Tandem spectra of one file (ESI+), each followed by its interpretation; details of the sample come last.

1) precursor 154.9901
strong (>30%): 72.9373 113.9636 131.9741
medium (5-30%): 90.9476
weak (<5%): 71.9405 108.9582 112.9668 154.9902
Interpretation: Likely inorganic or metal-containing ion. Estimated probability 0.80. RT = 468 s

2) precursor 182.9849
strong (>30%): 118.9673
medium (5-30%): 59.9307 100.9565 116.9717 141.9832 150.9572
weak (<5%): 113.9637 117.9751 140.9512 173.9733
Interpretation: Likely inorganic or metal-containing ion. Estimated probability 0.80. RT = 474 s

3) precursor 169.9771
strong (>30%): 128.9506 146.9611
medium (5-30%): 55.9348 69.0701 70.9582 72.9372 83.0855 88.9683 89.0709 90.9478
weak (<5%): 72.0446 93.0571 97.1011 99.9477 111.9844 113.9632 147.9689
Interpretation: Likely inorganic or metal-containing ion. Estimated probability 0.80. RT = 474 s

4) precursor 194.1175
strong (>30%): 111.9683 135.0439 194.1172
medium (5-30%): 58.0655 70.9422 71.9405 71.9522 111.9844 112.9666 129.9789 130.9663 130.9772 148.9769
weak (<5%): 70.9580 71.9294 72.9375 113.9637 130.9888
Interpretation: Ion C11H16NO2+, likely [M]+ of C11H16NO2; structure open. RT = 467 s

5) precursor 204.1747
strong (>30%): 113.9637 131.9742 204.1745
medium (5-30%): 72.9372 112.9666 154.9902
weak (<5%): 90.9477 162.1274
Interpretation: Ion formula probably C14H22N+. This ion alone may not settle the call. Some main peaks are unassigned, so the spectrum may be mixed. RT = 469 s

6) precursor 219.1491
strong (>30%): 219.1494 [precursor]
medium (5-30%): 134.0970 [C9H12N+ (loss of C4H7NO)] 148.1123 [C10H14N+ (loss of C3H5NO)] 154.9742 162.1279 [C11H16N+ (loss of C2H3NO)] 174.1283 [C12H16N+ (loss of CH3NO)] 176.1424 [C12H18N+ (loss of HNCO)]
weak (<5%): 59.9884 75.9941 79.8896 136.9637 143.0416 160.1121 [C11H14N+ (loss of C2H5NO)]
Interpretation: Ion C13H19N2O+, likely [M+H]+ of C13H18N2O; structure open. Estimated probability 0.82. RT = 454 s

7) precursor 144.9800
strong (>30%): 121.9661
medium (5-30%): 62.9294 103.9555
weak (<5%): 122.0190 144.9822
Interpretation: Likely inorganic or metal-containing ion. A better scan would help confirm this. Estimated probability 0.78. RT = 456 s

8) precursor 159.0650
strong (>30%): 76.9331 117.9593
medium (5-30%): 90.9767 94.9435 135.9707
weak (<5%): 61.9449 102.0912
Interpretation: Likely inorganic or metal-containing ion. Estimated probability 0.80. RT = 476 s

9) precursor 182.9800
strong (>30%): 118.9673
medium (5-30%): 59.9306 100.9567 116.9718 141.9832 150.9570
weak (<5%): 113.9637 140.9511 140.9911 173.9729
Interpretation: Likely inorganic or metal-containing ion. Estimated probability 0.80. RT = 484 s

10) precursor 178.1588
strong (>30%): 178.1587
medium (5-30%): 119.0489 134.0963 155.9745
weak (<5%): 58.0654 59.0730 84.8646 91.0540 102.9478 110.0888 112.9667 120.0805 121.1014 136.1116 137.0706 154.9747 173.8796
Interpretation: Ion formula probably C12H20N+. RT = 475 s

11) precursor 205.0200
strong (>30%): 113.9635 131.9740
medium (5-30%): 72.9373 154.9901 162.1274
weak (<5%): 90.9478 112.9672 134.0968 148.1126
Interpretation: Likely inorganic or metal-containing ion. Estimated probability 0.80. RT = 475 s

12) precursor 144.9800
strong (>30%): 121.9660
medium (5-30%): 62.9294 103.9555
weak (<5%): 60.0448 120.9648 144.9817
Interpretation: Likely inorganic or metal-containing ion. A better scan would help confirm this. Estimated probability 0.78. RT = 477 s

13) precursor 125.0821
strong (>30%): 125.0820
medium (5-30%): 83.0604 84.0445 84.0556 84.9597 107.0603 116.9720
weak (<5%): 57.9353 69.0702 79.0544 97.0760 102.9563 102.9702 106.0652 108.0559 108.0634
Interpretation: Ion formula probably C5H9N4+. RT = 472 s

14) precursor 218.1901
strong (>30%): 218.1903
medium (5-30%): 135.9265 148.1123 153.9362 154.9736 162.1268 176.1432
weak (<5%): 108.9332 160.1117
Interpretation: The ion is C15H24N+. A better scan would help confirm this. RT = 453 s

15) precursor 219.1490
strong (>30%): 219.1491 [precursor]
medium (5-30%): 136.9634 148.1123 [C10H14N+ (loss of C3H5NO)] 160.1118 [C11H14N+ (loss of C2H5NO)] 162.1279 [C11H16N+ (loss of C2H3NO)] 174.1276 [C12H16N+ (loss of CH3NO)] 176.1436 [C12H18N+ (loss of HNCO)] 202.1588
weak (<5%): 67.0964 72.0814 [C4H10N+] 95.9732 137.9234 154.9742 155.0125 155.9341
Interpretation: Ion C13H19N2O+, likely [M+H]+ of C13H18N2O; structure open. Estimated probability 0.82. RT = 476 s

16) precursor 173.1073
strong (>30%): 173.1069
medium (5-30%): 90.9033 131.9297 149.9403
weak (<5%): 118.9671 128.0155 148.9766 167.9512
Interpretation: Likely inorganic or metal-containing ion. Estimated probability 0.80. RT = 460 s

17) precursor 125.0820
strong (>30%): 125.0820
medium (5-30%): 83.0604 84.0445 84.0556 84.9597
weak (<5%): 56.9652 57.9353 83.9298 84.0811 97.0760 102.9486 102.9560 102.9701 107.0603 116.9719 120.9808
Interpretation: Ion formula probably C5H9N4+. RT = 461 s

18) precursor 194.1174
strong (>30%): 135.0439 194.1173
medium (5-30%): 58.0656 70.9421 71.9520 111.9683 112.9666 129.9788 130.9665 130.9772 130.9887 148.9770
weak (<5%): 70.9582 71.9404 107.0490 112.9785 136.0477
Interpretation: Ion C11H16NO2+, likely [M]+ of C11H16NO2; structure open. RT = 457 s

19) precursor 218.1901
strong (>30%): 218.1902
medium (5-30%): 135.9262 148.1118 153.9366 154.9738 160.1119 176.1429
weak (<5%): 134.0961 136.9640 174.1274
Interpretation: Ion formula probably C15H24N+. RT = 483 s

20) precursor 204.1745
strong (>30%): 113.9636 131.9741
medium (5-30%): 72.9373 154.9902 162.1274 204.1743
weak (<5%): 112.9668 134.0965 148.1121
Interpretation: The ion is C14H22N+. This ion alone may not settle the call. Some main peaks are unassigned, so the spectrum may be mixed. RT = 465 s

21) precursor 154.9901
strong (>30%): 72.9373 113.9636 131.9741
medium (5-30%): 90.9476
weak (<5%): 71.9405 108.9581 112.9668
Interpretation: Likely inorganic or metal-containing ion. Estimated probability 0.80. RT = 456 s

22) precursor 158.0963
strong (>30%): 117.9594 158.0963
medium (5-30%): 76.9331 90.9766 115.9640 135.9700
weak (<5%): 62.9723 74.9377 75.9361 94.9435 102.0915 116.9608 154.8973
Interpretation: Likely inorganic or metal-containing ion. Estimated probability 0.80. RT = 474 s

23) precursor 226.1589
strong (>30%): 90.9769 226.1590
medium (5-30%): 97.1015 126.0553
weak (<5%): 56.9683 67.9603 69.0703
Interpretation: Fragments with one fitting formula: 97.1015 C7H13+, 69.0703 C5H9+. RT = 471 s

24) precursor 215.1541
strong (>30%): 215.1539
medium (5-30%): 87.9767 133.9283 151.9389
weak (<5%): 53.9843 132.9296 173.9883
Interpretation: Likely inorganic or metal-containing ion. Estimated probability 0.80. RT = 465 s

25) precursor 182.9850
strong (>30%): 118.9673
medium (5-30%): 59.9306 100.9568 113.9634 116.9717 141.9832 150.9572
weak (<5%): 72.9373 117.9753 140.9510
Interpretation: Likely inorganic or metal-containing ion. Estimated probability 0.80. RT = 453 s

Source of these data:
Sample origin: Rattus
Instrument: Q Exactive
Study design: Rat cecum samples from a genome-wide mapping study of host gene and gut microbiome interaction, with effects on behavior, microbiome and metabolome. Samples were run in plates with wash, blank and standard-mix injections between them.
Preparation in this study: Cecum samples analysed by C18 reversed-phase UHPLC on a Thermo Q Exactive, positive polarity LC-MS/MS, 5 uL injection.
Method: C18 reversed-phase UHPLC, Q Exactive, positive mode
Material: cecum
Title: SEED - Rat Cecum
